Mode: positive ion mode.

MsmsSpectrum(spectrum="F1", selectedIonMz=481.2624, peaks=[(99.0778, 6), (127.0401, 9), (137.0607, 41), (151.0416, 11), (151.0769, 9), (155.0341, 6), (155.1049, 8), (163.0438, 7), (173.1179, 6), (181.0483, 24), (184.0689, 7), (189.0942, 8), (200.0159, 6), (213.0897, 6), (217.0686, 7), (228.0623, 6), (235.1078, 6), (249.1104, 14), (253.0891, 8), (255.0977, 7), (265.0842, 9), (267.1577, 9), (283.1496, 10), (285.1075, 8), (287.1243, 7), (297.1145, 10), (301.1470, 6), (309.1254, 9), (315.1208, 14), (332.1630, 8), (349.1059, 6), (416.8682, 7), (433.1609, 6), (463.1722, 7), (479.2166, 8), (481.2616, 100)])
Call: The ion is C20H42NaO11+. Another ion of the same compound would help confirm this. Retention 3.1 min.

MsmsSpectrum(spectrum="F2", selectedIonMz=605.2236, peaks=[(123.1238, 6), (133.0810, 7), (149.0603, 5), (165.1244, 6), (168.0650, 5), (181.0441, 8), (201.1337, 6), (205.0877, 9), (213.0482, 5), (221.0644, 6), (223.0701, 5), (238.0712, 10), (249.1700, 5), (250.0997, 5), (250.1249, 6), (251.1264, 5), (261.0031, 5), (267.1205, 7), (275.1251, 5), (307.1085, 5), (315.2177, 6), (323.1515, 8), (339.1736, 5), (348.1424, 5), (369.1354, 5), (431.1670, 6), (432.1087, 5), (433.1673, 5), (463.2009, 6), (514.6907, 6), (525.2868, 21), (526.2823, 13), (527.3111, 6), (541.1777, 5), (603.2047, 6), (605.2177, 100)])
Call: The ion is C28H38NaO13+. A better scan would help confirm this. Retention 3.1 min.

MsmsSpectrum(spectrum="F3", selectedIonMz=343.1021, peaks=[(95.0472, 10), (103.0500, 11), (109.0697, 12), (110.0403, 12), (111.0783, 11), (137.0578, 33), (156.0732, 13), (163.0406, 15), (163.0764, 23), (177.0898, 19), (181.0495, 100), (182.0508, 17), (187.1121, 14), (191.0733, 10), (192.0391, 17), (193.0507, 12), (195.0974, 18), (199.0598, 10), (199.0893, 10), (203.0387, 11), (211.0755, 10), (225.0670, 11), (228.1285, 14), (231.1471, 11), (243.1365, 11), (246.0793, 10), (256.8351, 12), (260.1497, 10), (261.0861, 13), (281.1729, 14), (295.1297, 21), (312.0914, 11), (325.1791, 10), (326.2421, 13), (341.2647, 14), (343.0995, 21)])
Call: Best ion formula, uncertain: C15H19O9+. A better scan would help confirm this. Some main peaks are unassigned, so the spectrum may be mixed. Retention 3.1 min.

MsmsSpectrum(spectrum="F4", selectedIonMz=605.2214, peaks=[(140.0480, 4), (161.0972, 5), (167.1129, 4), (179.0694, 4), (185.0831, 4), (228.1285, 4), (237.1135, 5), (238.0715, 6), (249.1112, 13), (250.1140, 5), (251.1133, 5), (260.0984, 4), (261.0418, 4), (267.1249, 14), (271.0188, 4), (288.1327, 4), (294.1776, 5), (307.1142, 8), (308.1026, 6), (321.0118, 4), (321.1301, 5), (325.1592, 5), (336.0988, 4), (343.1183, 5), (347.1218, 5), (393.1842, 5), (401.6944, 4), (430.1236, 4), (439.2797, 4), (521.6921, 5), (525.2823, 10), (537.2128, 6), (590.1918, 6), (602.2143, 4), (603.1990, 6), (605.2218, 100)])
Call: The ion is C28H38NaO13+. Retention 3.1 min.

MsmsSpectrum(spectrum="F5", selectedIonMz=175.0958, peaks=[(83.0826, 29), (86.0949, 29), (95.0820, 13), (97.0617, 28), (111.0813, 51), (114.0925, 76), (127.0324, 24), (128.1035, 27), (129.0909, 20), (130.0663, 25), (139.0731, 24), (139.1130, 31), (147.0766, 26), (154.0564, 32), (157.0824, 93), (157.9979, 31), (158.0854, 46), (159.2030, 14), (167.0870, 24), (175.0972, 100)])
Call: Losses from the precursor: CH2O2 to 129.0909. Low-mass fragments fit 111.0813 C7H11O+. No confident formula. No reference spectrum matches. Retention 3.1 min.

MsmsSpectrum(spectrum="F6", selectedIonMz=419.1693, peaks=[(145.0613, 12), (167.0701, 63, "C9H11O3+"), (168.0741, 16), (173.0592, 59, "C11H9O2+"), (174.0618, 12), (181.0468, 9), (187.0725, 22), (190.0611, 44), (191.0637, 16), (198.0665, 8), (202.0586, 9), (203.0682, 18), (205.0853, 81, "C12H13O3+"), (206.0869, 8), (217.0845, 63, "C13H13O3+"), (218.0855, 16), (219.0999, 9), (235.0949, 62), (236.1026, 18), (247.0960, 23, "C14H15O4+"), (249.1115, 100, "C14H17O4+"), (250.1145, 20), (265.1051, 76), (267.1195, 10), (291.0999, 10, "C19H15O3+"), (292.0990, 9), (315.0865, 11, "C17H15O6+"), (330.1104, 22, "C18H18O6+•"), (331.1205, 12), (339.1248, 11, "C20H19O5+ (C2H8O3 lost)"), (351.1241, 9, "C21H19O5+ (CH8O3 lost)"), (371.1462, 8), (383.1494, 14, "C22H23O6+ (2 H2O lost)"), (384.1585, 9), (401.1535, 23), (402.1636, 13)])
Call: Likely formula C22H26O8 ([M+H]+, ion C22H27O8+). A better scan would help confirm this. Retention 3.1 min.
Structure candidates for C22H26O8 [M+H]+, most likely first: syringaresinol, COc1cc(C2OCC3C(c4cc(OC)c(O)c(OC)c4)OCC23)cc(OC)c1O: 0.09 | COc1cc2c(c(OC)c1O)OCC1Cc3cc(OC)c(O)c(OC)c3C2C1CO: 0.03 | COc1cc(C2c3c(cc(C=O)c(O)c3OC)CC(CO)C2CO)cc(OC)c1O: 0.03 | other: 0.85

MsmsSpectrum(spectrum="F7", selectedIonMz=185.0807, peaks=[(85.0668, 7), (91.0546, 6, "C7H7+ (C2H6O4 lost)"), (96.0508, 6), (96.0907, 7), (99.0461, 7), (103.0366, 6), (107.0443, 7), (109.0612, 5), (110.0370, 6), (111.0404, 6), (111.0886, 5), (121.0305, 7), (123.1171, 6), (125.0579, 19), (125.9859, 8), (126.0618, 7), (127.0358, 6), (127.0750, 5, "C7H11O2+ (C2H2O2 lost)"), (131.0917, 9), (139.0403, 9), (141.0495, 14), (141.0967, 9), (153.0208, 6), (153.0538, 41, "C8H9O3+ (CH4O lost)"), (154.0597, 20), (155.0338, 17, "C7H7O4+ (C2H6 lost)"), (155.0706, 6, "C8H11O3+ (CH2O lost)"), (156.0755, 7), (159.0275, 6), (161.0849, 7), (166.1247, 8), (167.1086, 15), (170.0570, 100, "C8H10O4+•"), (170.1279, 5), (171.0596, 13), (185.0802, 80, "C9H13O4+ precursor")])
Call: Likely formula C9H12O4 ([M+H]+, ion C9H13O4+). Retention 3.1 min.
Structure candidates for C9H12O4 [M+H]+, most likely first: ubiquinol-0, COc1c(O)cc(C)c(O)c1OC: 0.06 | 2,4,5-trimethoxyphenol, COc1cc(OC)c(OC)cc1O: 0.04 | 3,4,5-Trimethoxyphenol, COc1cc(O)cc(OC)c1OC: 0.03 | other: 0.87

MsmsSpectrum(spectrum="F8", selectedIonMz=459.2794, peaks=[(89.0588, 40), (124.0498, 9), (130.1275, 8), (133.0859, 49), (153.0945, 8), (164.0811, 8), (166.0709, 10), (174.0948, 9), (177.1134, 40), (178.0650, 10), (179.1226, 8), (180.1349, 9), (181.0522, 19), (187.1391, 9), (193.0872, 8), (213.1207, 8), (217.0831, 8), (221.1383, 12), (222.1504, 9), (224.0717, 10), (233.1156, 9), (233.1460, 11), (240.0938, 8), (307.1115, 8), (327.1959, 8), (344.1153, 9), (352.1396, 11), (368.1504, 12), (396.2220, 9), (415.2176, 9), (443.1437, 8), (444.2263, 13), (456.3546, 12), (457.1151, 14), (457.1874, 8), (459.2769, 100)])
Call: Likely decaethylene glycol, OCCOCCOCCOCCOCCOCCOCCOCCOCCOCCO (C20H42O11, [M+H]+). Retention 3.1 min.

MsmsSpectrum(spectrum="F9", selectedIonMz=429.1755, peaks=[(86.0969, 6), (133.0501, 24, "C5H9O4+"), (134.0507, 10), (145.0662, 12), (145.0996, 9), (148.0621, 7), (157.0931, 6), (158.0705, 6), (167.0692, 9), (169.0631, 8), (173.0936, 16), (175.0759, 10, "C11H11O2+"), (179.0543, 22, "C6H11O6+"), (181.0836, 17), (186.0681, 7), (189.0893, 12), (201.0904, 45, "C13H13O2+"), (202.0986, 7), (202.1812, 6), (203.0754, 8), (203.0994, 8), (205.0853, 10, "C12H13O3+"), (206.0908, 7), (207.0989, 11), (219.1001, 28), (221.1173, 16, "C13H17O3+"), (233.1157, 64, "C14H17O3+"), (234.1171, 14), (240.1033, 6), (249.1124, 21, "C14H17O4+"), (250.1102, 10), (251.1268, 100, "C14H19O4+"), (252.1291, 28), (270.1448, 7), (319.0947, 6), (321.0901, 6)])
Call: Best ion formula, uncertain: C20H29O10+. Retention 3.2 min.

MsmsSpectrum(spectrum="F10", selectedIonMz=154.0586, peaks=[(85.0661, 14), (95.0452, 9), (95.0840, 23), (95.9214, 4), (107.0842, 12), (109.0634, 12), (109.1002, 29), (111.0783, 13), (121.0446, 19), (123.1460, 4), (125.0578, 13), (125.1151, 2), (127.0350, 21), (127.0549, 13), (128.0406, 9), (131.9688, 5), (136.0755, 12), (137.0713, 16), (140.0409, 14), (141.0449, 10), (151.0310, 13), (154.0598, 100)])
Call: No confident formula. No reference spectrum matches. Retention 3.2 min.

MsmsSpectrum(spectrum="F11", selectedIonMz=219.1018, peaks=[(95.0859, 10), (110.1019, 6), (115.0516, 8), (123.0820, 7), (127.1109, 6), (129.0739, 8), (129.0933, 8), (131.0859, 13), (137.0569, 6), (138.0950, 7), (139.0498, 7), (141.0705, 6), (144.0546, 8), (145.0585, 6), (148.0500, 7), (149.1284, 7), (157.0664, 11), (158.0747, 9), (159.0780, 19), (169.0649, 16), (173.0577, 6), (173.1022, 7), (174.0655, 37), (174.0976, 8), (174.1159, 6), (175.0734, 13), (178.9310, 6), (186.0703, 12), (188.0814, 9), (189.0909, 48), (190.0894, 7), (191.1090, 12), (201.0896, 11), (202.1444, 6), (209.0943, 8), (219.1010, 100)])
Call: The ion is C13H15O3+. Retention 3.2 min.

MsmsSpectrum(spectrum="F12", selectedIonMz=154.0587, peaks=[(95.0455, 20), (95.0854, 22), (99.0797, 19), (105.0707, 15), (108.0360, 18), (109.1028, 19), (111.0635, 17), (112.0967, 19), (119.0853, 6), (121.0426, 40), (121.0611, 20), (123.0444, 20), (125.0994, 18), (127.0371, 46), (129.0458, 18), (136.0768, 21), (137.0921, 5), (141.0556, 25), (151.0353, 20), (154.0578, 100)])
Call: No confident formula. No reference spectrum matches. Retention 3.2 min.

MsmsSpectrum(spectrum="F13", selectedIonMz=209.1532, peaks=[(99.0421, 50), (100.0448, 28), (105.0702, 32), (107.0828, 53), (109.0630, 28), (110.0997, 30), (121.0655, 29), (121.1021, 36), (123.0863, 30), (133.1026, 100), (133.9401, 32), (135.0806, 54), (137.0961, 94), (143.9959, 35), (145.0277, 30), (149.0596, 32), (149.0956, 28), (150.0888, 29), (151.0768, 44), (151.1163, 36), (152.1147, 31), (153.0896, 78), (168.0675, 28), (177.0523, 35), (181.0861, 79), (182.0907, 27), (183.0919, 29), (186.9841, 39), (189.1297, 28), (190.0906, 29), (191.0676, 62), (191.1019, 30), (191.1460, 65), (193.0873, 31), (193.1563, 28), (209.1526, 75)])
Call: Likely formula C13H20O2 ([M+H]+, ion C13H21O2+). Some main peaks are unassigned, so the spectrum may be mixed. Retention 3.2 min.

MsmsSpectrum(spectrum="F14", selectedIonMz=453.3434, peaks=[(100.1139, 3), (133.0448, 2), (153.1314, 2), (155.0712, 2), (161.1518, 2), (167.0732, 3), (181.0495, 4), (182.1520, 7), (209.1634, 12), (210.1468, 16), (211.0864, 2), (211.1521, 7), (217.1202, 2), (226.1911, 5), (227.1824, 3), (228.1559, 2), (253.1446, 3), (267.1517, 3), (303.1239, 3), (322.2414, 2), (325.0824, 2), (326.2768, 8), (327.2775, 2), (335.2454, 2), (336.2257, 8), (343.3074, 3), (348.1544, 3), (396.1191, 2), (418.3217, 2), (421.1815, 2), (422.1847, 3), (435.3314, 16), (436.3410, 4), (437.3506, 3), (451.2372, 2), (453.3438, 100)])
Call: Losses from the precursor: H2O to 435.3314. Low-mass fragments fit 155.0712 C8H11O3+. No confident formula. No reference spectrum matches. Retention 3.2 min.

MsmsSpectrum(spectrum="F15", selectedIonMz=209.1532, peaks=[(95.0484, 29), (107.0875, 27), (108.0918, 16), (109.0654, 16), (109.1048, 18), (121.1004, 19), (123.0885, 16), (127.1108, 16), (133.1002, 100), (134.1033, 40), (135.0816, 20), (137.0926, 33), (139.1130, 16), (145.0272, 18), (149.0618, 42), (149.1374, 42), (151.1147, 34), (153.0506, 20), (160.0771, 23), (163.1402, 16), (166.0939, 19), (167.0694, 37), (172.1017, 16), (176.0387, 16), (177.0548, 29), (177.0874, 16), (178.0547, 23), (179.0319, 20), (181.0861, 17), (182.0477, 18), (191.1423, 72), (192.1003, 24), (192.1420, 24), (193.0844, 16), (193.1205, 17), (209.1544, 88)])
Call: The ion is C13H21O2+. Some main peaks are unassigned, so the spectrum may be mixed. Retention 3.2 min.

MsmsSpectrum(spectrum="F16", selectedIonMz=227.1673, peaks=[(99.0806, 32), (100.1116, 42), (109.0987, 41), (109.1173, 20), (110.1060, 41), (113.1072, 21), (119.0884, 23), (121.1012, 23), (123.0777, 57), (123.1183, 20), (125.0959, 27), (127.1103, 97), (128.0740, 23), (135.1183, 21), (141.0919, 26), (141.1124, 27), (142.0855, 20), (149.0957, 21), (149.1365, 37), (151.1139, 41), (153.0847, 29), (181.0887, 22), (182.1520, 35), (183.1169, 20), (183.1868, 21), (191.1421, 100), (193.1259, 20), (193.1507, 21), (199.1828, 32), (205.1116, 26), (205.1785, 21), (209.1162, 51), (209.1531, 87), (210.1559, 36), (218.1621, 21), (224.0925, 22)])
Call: No confident formula. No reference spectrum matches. Retention 3.2 min.

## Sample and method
Listed for the study as a whole: Homo sapiens, environmental samples
Instrument: maXis
Preparation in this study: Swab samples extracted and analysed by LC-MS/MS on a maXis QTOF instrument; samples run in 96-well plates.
Material: house wall surface
Data set: Amazon skin and environmental samples
Tags: Amazon, skin, environment
